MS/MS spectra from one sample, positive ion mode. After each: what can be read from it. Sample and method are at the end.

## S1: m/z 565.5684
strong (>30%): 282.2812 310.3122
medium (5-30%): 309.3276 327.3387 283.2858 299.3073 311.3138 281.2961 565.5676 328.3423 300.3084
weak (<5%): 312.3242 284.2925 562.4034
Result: Likely N-[2-(hexadecanoylamino)ethyl]octadecanamide, CCCCCCCCCCCCCCCCCC(=O)NCCNC(=O)CCCCCCCCCCCCCCC or a close isomer (C36H72N2O2, [M+H]+). Class: Fatty Acyls. Confidence 0.73. It comes off at 585 s.
Ranked candidates for C36H72N2O2 [M+H]+: N-[2-(hexadecanoylamino)ethyl]octadecanamide, CCCCCCCCCCCCCCCCCC(=O)NCCNC(=O)CCCCCCCCCCCCCCC: 73%; something else: 27%
Peaks: 281.2961 C18H37N2+; 282.2812 C18H36NO+; 299.3073 C18H39N2O+; 309.3276 C20H41N2+; 310.3122 C20H40NO+; 327.3387 C20H43N2O+; 565.5676 C36H73N2O2+ precursor

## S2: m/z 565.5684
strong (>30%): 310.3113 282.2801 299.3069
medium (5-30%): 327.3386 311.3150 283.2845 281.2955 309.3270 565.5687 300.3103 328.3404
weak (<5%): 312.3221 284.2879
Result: Likely N-[2-(hexadecanoylamino)ethyl]octadecanamide, CCCCCCCCCCCCCCCCCC(=O)NCCNC(=O)CCCCCCCCCCCCCCC or a close isomer (C36H72N2O2, [M+H]+). Confidence 0.73. It comes off at 587 s.
Ranked candidates for C36H72N2O2 [M+H]+: N-[2-(hexadecanoylamino)ethyl]octadecanamide, CCCCCCCCCCCCCCCCCC(=O)NCCNC(=O)CCCCCCCCCCCCCCC: 73%; something else: 27%
Peaks: 281.2955 C18H37N2+; 282.2801 C18H36NO+; 299.3069 C18H39N2O+; 309.3270 C20H41N2+; 310.3113 C20H40NO+; 327.3386 C20H43N2O+; 565.5687 C36H73N2O2+ precursor

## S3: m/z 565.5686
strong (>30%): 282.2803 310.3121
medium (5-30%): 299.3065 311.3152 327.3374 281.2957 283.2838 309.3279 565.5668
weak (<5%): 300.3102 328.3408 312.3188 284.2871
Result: Likely N-[2-(hexadecanoylamino)ethyl]octadecanamide, CCCCCCCCCCCCCCCCCC(=O)NCCNC(=O)CCCCCCCCCCCCCCC or a close isomer (C36H72N2O2, [M+H]+). Confidence 0.73. It comes off at 590 s.
Ranked candidates for C36H72N2O2 [M+H]+: N-[2-(hexadecanoylamino)ethyl]octadecanamide, CCCCCCCCCCCCCCCCCC(=O)NCCNC(=O)CCCCCCCCCCCCCCC: 73%; something else: 27%
Peaks: 281.2957 C18H37N2+; 282.2803 C18H36NO+; 299.3065 C18H39N2O+; 309.3279 C20H41N2+; 310.3121 C20H40NO+; 327.3374 C20H43N2O+; 565.5668 C36H73N2O2+ precursor

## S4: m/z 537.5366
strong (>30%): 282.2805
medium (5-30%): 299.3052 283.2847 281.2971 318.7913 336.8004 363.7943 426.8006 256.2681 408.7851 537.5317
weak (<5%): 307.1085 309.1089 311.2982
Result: [M+H]+ of C34H68N2O2; a weak lead is N-[2-(hexadecanoylamino)ethyl]hexadecanamide, CCCCCCCCCCCCCCCC(=O)NCCNC(=O)CCCCCCCCCCCCCCC or something close to it. Confidence 0.64. It comes off at 611 s.
Ranked candidates for C34H68N2O2 [M+H]+: N-[2-(hexadecanoylamino)ethyl]hexadecanamide, CCCCCCCCCCCCCCCC(=O)NCCNC(=O)CCCCCCCCCCCCCCC: 64%; something else: 36%
Peaks: 281.2971 C18H37N2+; 282.2805 C18H36NO+; 299.3052 C18H39N2O+; 311.2982 C20H39O2+; 537.5317 C34H69N2O2+ precursor

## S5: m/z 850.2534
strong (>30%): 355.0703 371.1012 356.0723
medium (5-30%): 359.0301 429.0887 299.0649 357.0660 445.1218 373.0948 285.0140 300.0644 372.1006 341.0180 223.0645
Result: Reads as siloxane background ion. Confidence 0.95. It comes off at 621 s.

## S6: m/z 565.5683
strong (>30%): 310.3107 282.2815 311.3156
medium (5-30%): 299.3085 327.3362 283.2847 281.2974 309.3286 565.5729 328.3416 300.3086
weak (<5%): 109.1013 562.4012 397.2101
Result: Likely N-[2-(hexadecanoylamino)ethyl]octadecanamide, CCCCCCCCCCCCCCCCCC(=O)NCCNC(=O)CCCCCCCCCCCCCCC or a close isomer (C36H72N2O2, [M+H]+). Confidence 0.73. It comes off at 625 s.
Ranked candidates for C36H72N2O2 [M+H]+: N-[2-(hexadecanoylamino)ethyl]octadecanamide, CCCCCCCCCCCCCCCCCC(=O)NCCNC(=O)CCCCCCCCCCCCCCC: 73%; something else: 27%
Peaks: 109.1013 C8H13+; 281.2974 C18H37N2+; 282.2815 C18H36NO+; 299.3085 C18H39N2O+; 309.3286 C20H41N2+; 310.3107 C20H40NO+; 327.3362 C20H43N2O+; 565.5729 C36H73N2O2+ precursor

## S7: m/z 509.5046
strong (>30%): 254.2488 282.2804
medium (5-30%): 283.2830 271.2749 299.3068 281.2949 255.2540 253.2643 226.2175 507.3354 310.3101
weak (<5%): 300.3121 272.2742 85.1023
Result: [M+H]+ of C32H64N2O2; a weak lead is N-[2-(tetradecanoylamino)ethyl]hexadecanamide, CCCCCCCCCCCCCCCC(=O)NCCNC(=O)CCCCCCCCCCCCC or something close to it. Class: Fatty Acyls. Confidence 0.50. It comes off at 636 s.
Ranked candidates for C32H64N2O2 [M+H]+: N-[2-(tetradecanoylamino)ethyl]hexadecanamide, CCCCCCCCCCCCCCCC(=O)NCCNC(=O)CCCCCCCCCCCCC: 50%; something else: 50%
Peaks: 226.2175 C14H28NO+; 253.2643 C16H33N2+; 254.2488 C16H32NO+; 271.2749 C16H35N2O+; 281.2949 C18H37N2+; 282.2804 C18H36NO+; 299.3068 C18H39N2O+; 310.3101 C20H40NO+

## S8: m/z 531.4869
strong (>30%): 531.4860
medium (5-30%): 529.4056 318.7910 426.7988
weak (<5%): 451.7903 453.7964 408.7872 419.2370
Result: Ion formula C32H64N2NaO2+; adduct and structure open. Another ion of the same compound would help confirm this. It comes off at 639 s.

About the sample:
Species: Acinonyx jubatus
Acquired on: maXis
Treatment: Special Beef diet
Material: feces
Health: healthy
Project: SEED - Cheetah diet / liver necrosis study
